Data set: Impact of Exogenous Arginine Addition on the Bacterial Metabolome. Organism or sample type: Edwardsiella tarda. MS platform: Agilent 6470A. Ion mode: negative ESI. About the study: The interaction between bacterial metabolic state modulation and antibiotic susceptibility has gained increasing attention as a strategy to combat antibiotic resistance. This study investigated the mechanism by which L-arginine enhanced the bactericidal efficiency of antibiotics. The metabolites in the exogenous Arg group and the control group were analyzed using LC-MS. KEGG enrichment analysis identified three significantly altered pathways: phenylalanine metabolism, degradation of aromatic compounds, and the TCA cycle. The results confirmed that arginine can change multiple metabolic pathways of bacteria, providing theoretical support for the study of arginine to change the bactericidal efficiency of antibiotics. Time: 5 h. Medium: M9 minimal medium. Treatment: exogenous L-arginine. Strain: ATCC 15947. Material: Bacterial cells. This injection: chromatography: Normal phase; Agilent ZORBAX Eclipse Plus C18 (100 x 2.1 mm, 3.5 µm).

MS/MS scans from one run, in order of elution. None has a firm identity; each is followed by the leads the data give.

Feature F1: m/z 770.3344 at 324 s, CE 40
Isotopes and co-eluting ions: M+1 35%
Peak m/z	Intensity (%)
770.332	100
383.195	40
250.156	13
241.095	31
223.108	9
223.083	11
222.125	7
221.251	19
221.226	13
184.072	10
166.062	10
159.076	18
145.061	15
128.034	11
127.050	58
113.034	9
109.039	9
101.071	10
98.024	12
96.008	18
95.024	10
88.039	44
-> No confident match or formula.

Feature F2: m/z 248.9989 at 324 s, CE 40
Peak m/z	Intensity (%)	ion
248.998	77	C7H3F6O3- (precursor)
229.013	10
228.992	13	C7H2F5O3- (loss of HF)
185.022	12
180.991	10
178.995	13	C6H2F3O3- (loss of CHF3)
165.016	12
164.996	16
160.985	10
145.009	15
144.989	9
138.055	61
136.985	15
134.046	76
128.996	10
123.031	10
118.993	11	C4HF2O2-
116.994	16	C5F3-
112.984	100	C2F3O2-
101.020	16	C5H3F2-
81.013	10	C5H2F-
68.995	10	CF3-
-> Tentative composition C7H3F6O3-. (p = 0.72) The spectrum may be mixed.

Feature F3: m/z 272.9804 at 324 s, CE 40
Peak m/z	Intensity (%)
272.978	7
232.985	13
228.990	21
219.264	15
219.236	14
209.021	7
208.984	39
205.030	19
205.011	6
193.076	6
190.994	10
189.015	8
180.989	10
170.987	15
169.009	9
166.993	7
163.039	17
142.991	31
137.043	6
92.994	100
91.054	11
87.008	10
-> No annotation. The spectrum may be mixed.

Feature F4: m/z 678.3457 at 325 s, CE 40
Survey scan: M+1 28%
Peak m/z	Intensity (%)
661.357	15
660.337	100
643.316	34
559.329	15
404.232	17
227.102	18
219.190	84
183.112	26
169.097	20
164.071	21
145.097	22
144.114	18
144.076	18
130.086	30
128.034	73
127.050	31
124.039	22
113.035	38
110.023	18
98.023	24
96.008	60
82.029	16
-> Tentative formulas, best first: C39H47F3N3O4- (score 0.50, explains 100%).

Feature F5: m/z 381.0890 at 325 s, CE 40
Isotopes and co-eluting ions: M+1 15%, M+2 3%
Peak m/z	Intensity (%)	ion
381.089	100	C13H22N2O7PS- (precursor)
362.951	12
346.919	9
344.941	8
339.078	99	C11H20N2O6PS- (loss of C2H2O)
321.070	5
305.090	6
279.076	4
270.921	5
208.037	38
191.011	41
190.026	4	C6H9NO4P-
163.016	32
152.994	6
130.085	4
96.968	4	H2O4P-
78.958	45	O3P-
74.990	7	C2H3OS-
-> [M-H]- of C13H23N2O7PS; a weak lead is CC(=O)SCCNC(=O)CCNC(=O)C1OP(=O)(O)OCC1(C)C or something close to it. (p = 0.51).
Possible structures for C13H23N2O7PS [M-H]- (probability): CC(=O)SCCNC(=O)CCNC(=O)C1OP(=O)(O)OCC1(C)C 0.40; other 0.60

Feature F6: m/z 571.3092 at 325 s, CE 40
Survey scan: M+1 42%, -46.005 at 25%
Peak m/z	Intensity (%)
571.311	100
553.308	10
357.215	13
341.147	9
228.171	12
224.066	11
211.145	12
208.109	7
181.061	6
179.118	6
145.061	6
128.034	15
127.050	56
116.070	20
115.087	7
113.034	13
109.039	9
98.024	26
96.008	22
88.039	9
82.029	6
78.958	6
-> No confident match or formula.

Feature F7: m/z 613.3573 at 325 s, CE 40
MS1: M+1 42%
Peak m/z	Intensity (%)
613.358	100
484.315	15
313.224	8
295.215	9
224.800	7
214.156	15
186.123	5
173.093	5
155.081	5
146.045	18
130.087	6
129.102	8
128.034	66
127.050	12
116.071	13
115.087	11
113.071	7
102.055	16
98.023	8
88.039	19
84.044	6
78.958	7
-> Mass differences fit C5H7NO3 to 484.315.

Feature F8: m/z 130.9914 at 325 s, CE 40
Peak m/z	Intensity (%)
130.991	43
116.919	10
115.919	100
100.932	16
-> Likely inorganic or metal-containing ion. (p = 0.80) The spectrum may be mixed.

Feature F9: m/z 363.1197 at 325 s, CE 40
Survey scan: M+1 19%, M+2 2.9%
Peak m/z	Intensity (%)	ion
363.117	7	C17H19N2O7- (precursor)
346.921	10
345.109	25	C17H17N2O6- (loss of H2O)
344.941	14
270.922	8
258.132	6
257.129	100	C15H17N2O2-
257.098	3
242.105	18
227.082	18	C13H11N2O2-
218.799	7
218.772	5
214.123	4	C14H16NO-
182.045	3
138.055	47	C7H8NO2-
136.076	17	C8H10NO-
123.032	7
108.044	5	C6H6NO-
-> Tentative composition C17H19N2O7-. (p = 0.57)

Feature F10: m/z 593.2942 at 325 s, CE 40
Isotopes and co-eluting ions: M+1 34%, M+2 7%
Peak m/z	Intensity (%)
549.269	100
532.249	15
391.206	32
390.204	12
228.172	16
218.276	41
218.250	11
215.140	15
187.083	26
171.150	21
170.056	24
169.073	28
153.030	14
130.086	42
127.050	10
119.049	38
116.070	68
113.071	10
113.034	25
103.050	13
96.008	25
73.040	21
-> No annotation.

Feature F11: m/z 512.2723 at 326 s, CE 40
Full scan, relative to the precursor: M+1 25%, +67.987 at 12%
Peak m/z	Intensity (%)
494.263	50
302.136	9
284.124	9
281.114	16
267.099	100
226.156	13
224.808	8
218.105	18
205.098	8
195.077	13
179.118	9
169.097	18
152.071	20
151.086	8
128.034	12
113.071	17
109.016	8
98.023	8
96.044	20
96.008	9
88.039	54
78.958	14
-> Tentative formulas, best first: C28H38N3O6- (score 0.13, explains 96%).

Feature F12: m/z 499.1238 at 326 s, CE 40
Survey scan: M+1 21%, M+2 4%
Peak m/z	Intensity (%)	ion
499.123	67	C19H24N4O10P- (precursor)
401.146	86	C19H21N4O6- (loss of H3PO4)
359.137	7
358.133	11	C18H21N3O3P-
341.125	4
311.115	7
285.099	18
268.110	4	C13H19NO3P-
243.089	10
242.079	19
241.072	53
198.067	4
96.968	100	H2O4P-
78.958	91	O3P-
-> Tentative composition C19H24N4O10P-. (p = 0.55)

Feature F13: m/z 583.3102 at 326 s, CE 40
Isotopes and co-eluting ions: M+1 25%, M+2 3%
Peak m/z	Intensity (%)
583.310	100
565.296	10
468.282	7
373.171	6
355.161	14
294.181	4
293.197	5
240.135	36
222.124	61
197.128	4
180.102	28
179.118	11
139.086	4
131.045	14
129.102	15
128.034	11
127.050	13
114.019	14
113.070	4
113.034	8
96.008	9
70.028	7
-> Tentative formulas, best first: C25H47N2O13- (score 0.20, explains 100%); C31H43N4O7- (score 0.19, explains 100%). Mass differences fit H2O to 565.296.

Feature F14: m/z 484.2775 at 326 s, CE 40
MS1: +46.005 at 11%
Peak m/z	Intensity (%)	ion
484.278	100	C22H38N5O7- (precursor)
454.267	49	C21H36N5O6- (loss of CH2O)
440.253	14	C20H34N5O6- (loss of C2H4O)
311.209	17
240.135	4
219.270	23
214.155	21	C10H20N3O2-
212.140	28	C10H18N3O2-
187.108	8	C8H15N2O3-
169.098	9	C8H13N2O2-
155.118	5	C8H15N2O-
143.118	27	C7H15N2O-
141.102	4	C7H13N2O-
134.046	16
130.086	36	C6H12NO2-
129.102	4	C6H13N2O-
116.071	6	C5H10NO2-
113.071	11	C5H9N2O-
111.019	11	C4H3N2O2-
110.035	10	C4H4N3O-
88.039	8	C3H6NO2-
78.958	12
-> Tentative composition C22H38N5O7-. Another ion of the same compound would help confirm this. (p = 0.78)

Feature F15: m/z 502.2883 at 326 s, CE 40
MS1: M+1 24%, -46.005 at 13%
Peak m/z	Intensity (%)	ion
484.250	13
458.262	100	C20H36N5O7- (loss of C2H4O)
414.236	54	C18H32N5O6- (loss of C4H8O2)
241.168	23
218.981	34
214.156	11	C10H20N3O2-
201.124	10	C9H17N2O3-
200.140	38	C9H18N3O2-
186.124	24	C8H16N3O2-
173.092	10	C7H13N2O3-
172.108	67	C7H14N3O2-
164.071	20	C9H10NO2-
157.134	10	C8H17N2O-
155.082	10	C7H11N2O2-
147.044	12	C9H7O2-
130.086	22	C6H12NO2-
129.102	27	C6H13N2O-
116.070	22	C5H10NO2-
115.087	12	C5H11N2O-
88.039	60	C3H6NO2-
78.958	10
73.040	11	C2H5N2O-
-> Tentative composition C22H40N5O8-. (p = 0.80)

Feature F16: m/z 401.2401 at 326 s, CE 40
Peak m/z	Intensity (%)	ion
401.239	47	C18H33N4O6- (precursor)
383.194	7
371.231	7	C17H31N4O5- (loss of CH2O)
359.089	13
357.214	86	C16H29N4O5- (loss of C2H4O)
313.224	7	C15H29N4O3- (loss of C3H4O3)
285.100	10
243.088	7	C11H15O6-
242.079	16
241.072	40	C11H13O6-
217.914	32
217.887	8
214.155	7	C10H20N3O2-
201.124	15	C9H17N2O3-
157.134	25	C8H17N2O-
130.086	36	C6H12NO2-
116.070	11	C5H10NO2-
115.086	30	C5H11N2O-
96.968	24
88.039	10	C3H6NO2-
80.962	8
78.958	100
-> C18H33N4O6-; most likely C18H34N4O6 as [M-H]-. No structure assigned. (p = 0.88) The spectrum may be mixed.

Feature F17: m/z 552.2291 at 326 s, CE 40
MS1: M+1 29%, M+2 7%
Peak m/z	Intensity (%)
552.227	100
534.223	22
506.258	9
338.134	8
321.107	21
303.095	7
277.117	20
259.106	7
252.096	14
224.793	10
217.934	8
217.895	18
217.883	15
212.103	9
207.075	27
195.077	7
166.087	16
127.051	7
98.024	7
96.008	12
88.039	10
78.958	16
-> Unassigned.

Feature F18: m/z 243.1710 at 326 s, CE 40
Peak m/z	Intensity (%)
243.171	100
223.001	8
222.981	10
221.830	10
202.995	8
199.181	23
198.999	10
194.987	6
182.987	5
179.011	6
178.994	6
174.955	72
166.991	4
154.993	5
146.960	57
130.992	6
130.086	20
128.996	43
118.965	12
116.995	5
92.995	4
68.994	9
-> C12H23N2O3-; most likely C12H24N2O3 as [M-H]-. No structure assigned. The spectrum may be mixed.

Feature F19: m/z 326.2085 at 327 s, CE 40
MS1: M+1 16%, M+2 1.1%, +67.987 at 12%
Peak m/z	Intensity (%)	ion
326.208	100	C16H28N3O4- (precursor)
282.218	3	C15H28N3O2- (loss of CO2)
227.139	2	C11H19N2O3- (loss of C5H9NO)
219.153	3
219.125	2
213.123	8	C10H17N2O3-
209.129	3	C11H17N2O2-
195.112	1	C10H15N2O2-
183.149	10	C10H19N2O-
181.133	1	C10H17N2O-
170.137	1
169.134	26	C9H17N2O-
167.117	2	C9H15N2O-
166.124	1
155.118	4	C8H15N2O-
146.937	1
141.102	3	C7H13N2O-
130.086	7	C6H12NO2-
129.102	2	C6H13N2O-
116.070	20	C5H10NO2-
114.054	1	C5H8NO2-
113.071	1	C5H9N2O-
-> C16H28N3O4-; most likely C16H29N3O4 as [M-H]-. No structure assigned. (p = 0.99).
Possible structures for C16H29N3O4 [M-H]- (probability): Ile-Pro-Val, CCC(C)C(N)C(=O)N1CCCC1C(=O)NC(C(=O)O)C(C)C 0.18; Leu-Pro-Val, CC(C)CC(N)C(=O)N1CCCC1C(=O)NC(C(=O)O)C(C)C 0.04; other 0.78

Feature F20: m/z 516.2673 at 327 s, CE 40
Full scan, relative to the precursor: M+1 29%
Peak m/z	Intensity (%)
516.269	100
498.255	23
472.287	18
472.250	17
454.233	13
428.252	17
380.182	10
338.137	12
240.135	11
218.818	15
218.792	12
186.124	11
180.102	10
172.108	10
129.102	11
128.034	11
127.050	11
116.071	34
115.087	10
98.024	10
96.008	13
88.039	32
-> Mass differences fit H2O to 498.255.

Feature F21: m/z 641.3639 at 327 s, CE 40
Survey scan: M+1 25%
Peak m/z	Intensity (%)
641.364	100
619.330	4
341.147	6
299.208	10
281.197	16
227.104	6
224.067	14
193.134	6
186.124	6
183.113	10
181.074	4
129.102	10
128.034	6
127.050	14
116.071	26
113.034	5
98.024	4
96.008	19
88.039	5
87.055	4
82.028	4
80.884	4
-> Unassigned.

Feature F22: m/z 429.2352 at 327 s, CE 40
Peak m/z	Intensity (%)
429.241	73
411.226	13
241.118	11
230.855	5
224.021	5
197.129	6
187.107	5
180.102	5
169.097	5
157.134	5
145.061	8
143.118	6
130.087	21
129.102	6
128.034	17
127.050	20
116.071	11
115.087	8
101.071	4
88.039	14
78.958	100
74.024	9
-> Unknown. The spectrum may be mixed.
